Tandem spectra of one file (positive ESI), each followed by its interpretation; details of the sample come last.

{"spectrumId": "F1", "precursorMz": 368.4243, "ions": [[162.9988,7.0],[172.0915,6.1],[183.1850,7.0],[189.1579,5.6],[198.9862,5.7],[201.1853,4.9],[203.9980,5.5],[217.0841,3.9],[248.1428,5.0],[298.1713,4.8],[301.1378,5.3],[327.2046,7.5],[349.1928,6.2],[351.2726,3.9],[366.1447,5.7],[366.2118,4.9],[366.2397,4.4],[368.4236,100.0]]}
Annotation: Ion formula probably C25H54N+. A better scan would help confirm this. Retention 587 s.

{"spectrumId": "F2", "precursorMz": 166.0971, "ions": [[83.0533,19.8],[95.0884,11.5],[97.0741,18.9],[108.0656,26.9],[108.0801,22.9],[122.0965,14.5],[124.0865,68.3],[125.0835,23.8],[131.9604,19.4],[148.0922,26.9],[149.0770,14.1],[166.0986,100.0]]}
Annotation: Composition C8H12N3O+; not identified further. A better scan would help confirm this. Retention 566 s.

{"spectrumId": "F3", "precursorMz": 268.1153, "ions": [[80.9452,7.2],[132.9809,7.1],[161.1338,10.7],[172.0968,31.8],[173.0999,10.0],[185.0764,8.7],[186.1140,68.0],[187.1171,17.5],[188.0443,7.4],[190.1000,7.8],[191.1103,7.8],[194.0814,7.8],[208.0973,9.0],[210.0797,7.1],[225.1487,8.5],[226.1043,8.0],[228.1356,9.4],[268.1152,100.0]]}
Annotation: Ion formula probably C11H19NNaO5+. A better scan would help confirm this. Retention 584 s.

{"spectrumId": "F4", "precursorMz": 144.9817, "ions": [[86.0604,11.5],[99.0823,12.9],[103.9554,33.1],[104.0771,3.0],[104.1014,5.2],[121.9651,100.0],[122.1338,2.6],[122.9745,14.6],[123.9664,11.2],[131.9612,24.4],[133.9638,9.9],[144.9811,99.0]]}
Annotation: Reads as inorganic or metal-containing ion. Retention 571 s.

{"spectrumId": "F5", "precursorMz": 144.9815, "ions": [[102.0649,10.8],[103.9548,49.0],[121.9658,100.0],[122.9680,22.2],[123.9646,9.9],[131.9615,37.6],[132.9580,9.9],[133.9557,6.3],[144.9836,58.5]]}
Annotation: Reads as inorganic or metal-containing ion. Retention 566 s.

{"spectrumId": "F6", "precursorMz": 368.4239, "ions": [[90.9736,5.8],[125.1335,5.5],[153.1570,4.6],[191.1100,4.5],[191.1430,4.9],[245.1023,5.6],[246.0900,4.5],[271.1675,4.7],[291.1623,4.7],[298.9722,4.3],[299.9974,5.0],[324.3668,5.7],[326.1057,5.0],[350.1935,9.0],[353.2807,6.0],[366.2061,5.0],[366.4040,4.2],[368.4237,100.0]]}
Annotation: Ion formula probably C25H54N+. A better scan would help confirm this. Retention 583 s.

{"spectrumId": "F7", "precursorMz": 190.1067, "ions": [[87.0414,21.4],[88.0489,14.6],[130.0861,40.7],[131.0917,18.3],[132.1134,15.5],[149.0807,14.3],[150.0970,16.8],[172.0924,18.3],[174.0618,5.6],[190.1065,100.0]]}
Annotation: Ion formula probably C8H16NO4+. Retention 568 s.

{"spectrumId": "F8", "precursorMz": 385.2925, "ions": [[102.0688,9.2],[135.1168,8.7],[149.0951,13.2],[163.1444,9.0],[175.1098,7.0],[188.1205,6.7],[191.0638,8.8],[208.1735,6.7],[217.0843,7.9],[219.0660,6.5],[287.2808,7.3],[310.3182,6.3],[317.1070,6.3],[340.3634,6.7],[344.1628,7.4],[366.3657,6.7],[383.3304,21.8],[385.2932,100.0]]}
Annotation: Small ions: 135.1168 C10H15+. No confident formula. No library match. Retention 572 s.

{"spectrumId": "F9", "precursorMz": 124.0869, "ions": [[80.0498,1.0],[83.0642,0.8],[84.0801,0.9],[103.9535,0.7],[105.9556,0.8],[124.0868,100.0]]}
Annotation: Composition C6H10N3+; not identified further. Retention 565 s.

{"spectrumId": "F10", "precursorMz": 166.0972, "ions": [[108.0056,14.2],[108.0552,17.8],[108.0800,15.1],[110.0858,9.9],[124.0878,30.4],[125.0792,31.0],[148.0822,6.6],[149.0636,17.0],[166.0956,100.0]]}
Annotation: Small ions: 108.0800 C7H10N+, 108.0552 C5H6N3+. No confident formula. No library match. Retention 584 s.

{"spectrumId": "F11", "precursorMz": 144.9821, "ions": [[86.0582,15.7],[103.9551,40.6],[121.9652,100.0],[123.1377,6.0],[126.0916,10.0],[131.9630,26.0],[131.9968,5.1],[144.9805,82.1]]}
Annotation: Reads as inorganic or metal-containing ion. Retention 581 s.

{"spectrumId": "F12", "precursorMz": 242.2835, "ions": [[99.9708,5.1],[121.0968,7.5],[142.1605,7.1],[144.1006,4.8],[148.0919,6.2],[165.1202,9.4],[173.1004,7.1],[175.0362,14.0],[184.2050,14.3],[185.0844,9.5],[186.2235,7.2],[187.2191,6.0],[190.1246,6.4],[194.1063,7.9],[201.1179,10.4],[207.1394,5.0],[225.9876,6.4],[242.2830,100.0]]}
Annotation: Ion formula probably C16H36N+. A better scan would help confirm this. Retention 582 s.

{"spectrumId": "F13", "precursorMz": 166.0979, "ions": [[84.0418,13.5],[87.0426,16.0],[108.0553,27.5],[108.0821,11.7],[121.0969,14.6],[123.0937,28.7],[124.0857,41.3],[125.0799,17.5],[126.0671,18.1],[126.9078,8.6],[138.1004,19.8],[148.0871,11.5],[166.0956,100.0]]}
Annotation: Mass differences fit H2O to 148.0871. Small ions: 108.0553 C5H6N3+. No confident formula. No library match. Retention 579 s.

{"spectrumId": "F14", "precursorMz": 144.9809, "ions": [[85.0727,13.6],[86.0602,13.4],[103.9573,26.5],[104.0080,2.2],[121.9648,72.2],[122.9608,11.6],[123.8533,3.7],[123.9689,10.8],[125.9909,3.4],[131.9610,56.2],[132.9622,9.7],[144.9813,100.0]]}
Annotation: Probably not a sample metabolite as such: iron adduct ion, FeC3H7NO2+. Retention 585 s.

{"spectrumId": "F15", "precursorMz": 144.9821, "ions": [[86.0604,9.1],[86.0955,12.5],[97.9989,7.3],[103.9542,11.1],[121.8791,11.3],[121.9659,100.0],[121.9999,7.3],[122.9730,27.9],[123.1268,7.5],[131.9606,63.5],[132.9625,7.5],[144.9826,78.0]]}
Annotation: Probably not a sample metabolite as such: iron adduct ion, FeC3H7NO2+. A better scan would help confirm this. Retention 582 s.

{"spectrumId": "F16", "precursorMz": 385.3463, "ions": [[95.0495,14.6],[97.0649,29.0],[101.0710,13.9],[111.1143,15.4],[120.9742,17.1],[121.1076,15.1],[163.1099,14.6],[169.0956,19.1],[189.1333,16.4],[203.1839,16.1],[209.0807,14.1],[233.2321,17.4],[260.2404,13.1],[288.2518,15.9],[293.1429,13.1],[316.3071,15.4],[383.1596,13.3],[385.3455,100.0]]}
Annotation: Ion formula probably C27H45O+. Retention 586 s.

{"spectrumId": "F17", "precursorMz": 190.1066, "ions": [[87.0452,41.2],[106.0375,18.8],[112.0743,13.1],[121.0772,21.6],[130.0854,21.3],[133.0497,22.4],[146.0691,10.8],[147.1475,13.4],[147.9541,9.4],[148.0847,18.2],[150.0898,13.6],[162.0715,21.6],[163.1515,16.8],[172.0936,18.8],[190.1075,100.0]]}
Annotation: Composition C8H16NO4+; not identified further. A better scan would help confirm this. Retention 566 s.

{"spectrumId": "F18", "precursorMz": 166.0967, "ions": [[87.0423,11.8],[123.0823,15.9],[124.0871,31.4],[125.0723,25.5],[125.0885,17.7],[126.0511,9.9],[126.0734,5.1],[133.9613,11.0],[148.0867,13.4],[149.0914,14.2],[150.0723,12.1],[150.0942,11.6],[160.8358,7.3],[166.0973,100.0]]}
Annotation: Ion formula probably C8H12N3O+. A better scan would help confirm this. Retention 586 s.

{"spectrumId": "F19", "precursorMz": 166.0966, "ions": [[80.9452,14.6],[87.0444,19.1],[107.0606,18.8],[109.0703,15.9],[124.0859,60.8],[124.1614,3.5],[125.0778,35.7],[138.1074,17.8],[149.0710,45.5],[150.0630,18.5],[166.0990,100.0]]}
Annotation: Mass differences fit NH3 to 149.0710, C2H2O to 124.0859. Small ions: 107.0606 C6H7N2+, 87.0444 C4H7O2+. No confident formula. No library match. Retention 588 s.

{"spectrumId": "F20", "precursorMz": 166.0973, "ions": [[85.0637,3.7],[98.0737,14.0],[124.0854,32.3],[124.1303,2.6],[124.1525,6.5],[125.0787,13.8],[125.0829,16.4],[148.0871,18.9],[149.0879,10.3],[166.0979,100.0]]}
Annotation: Likely formula C8H11N3O ([M+H]+, ion C8H12N3O+). Retention 565 s.

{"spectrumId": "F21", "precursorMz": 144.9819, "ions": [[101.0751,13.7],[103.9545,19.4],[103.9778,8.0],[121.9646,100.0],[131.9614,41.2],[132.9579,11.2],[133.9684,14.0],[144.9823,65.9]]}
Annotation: Probably not a sample metabolite as such: iron adduct ion, FeC3H7NO2+. Retention 567 s.

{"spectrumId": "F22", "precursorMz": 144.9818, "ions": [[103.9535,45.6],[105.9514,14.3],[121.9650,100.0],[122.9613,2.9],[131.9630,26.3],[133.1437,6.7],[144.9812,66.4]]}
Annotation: Reads as inorganic or metal-containing ion. Retention 563 s.

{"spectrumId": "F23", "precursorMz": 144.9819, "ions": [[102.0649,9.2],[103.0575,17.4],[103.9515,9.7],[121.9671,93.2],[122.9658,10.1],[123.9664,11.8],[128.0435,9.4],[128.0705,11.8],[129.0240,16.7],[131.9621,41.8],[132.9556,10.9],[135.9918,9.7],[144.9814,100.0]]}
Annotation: Reads as inorganic or metal-containing ion. A better scan would help confirm this. Retention 573 s.

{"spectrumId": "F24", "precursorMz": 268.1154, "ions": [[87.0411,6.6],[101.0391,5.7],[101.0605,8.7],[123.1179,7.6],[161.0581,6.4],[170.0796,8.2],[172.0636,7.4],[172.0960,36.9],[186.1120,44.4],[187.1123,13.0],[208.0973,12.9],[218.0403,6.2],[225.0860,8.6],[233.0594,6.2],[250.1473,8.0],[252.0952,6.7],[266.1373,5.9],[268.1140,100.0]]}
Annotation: Ion formula probably C11H19NNaO5+. Retention 581 s.
Possible structures for C11H19NO5 [M+Na]+ (probability): CC(=O)OCCCN(CCOC(C)=O)C(C)=O (in silico) (0.11); something else (0.89)
Fragment ions: 268.1140 C11H19NNaO5+ precursor; 208.0973 C11H14NO3+ loss of H5NaO2; 186.1120 C9H16NO3+ loss of C2H3NaO2; 172.0960 C8H14NO3+ loss of C3H5NaO2; 170.0796 C6H13NNaO3+ loss of C5H6O2; 161.0581 C8H10NaO2+; 123.1179 C9H15+; 101.0605 C5H9O2+; 101.0391 C8H5+

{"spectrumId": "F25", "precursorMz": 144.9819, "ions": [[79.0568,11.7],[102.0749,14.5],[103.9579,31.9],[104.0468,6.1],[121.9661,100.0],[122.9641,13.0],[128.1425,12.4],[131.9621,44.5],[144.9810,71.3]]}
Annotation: Reads as inorganic or metal-containing ion. Retention 584 s.

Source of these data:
Listed for the study as a whole: Homo sapiens, environmental samples
Acquired on: maXis
Preparation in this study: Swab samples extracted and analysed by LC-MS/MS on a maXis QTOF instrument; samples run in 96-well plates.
Material: house wall surface
Data set: Amazon skin and environmental samples
